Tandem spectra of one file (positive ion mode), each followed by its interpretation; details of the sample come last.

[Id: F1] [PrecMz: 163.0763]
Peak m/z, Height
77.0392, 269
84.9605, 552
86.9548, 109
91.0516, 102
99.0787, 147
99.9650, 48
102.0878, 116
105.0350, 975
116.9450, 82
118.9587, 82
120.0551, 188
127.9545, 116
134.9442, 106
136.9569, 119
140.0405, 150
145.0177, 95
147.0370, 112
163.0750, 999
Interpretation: The ion is C10H11O2+. This scan alone may not settle the call. RT 2.3 min.

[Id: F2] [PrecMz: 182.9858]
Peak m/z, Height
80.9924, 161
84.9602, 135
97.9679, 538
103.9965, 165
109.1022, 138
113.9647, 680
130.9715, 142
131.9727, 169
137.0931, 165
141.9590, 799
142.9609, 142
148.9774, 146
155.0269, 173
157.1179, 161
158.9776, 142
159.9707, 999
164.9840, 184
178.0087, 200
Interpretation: Reads as inorganic or metal-containing ion. Confidence 0.65. RT 2.3 min.

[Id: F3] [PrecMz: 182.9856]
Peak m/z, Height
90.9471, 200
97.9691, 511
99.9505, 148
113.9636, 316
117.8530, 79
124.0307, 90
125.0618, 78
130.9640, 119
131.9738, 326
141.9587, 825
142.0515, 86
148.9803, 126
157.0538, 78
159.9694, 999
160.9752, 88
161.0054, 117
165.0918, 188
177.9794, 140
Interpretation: Reads as inorganic or metal-containing ion. Confidence 0.65. RT 2.3 min.

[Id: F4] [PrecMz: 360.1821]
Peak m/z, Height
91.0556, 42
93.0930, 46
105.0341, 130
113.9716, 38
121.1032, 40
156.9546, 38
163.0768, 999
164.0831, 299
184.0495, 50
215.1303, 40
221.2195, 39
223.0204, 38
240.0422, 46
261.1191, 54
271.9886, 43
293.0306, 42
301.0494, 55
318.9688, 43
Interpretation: The ion is C20H26NO5+. This scan alone may not settle the call. RT 2.3 min.

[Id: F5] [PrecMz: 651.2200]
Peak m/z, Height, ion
126.0528, 40, 
127.0378, 26, 
133.0621, 32, 
138.0573, 99, 
163.0626, 96, 
164.0716, 36, 
168.0675, 40, 
173.0958, 31, 
204.0883, 110, 
262.0363, 30, 
337.1081, 999, C20H17O5+
338.1088, 147, 
340.1165, 31, 
400.0786, 28, 
458.9418, 32, 
478.0947, 27, 
505.2615, 59, 
510.6007, 27, 
Interpretation: Ion formula probably C36H36NaO10+. This ion alone may not settle the call. Confidence 0.66. RT 2.4 min.

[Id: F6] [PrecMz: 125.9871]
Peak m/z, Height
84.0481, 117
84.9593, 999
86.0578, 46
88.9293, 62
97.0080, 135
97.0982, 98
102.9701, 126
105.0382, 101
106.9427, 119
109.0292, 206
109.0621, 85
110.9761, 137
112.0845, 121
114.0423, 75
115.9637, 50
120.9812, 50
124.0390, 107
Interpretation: Reads as inorganic or metal-containing ion. Confidence 0.80. RT 2.4 min.

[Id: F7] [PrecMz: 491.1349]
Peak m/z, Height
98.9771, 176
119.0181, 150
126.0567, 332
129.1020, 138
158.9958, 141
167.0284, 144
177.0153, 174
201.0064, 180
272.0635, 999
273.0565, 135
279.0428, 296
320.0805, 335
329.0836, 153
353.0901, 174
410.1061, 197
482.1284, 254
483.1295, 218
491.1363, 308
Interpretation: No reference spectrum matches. Formula candidates: C23H22F3N4O3S+, score 0.15. Losses from the precursor: C12H20O10 to 167.0284. RT 2.4 min.

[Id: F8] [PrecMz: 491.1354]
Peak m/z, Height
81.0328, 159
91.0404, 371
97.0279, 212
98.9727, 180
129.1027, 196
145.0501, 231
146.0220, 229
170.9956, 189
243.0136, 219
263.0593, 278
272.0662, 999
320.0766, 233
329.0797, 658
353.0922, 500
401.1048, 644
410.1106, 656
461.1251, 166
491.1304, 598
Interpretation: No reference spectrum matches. Formula: undetermined. Losses from the precursor: CH2O to 461.1251. Low-mass fragments fit 129.1027 C6H13N2O+. RT 2.4 min.

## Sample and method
Organism: Homo sapiens
Instrument: maXis
Treatment: antibiotic use: <1 week
Cesarean delivery: No
Material: stool
Extract: 90% ethanol
Clinical group: rotavirus vaccine responder
Study: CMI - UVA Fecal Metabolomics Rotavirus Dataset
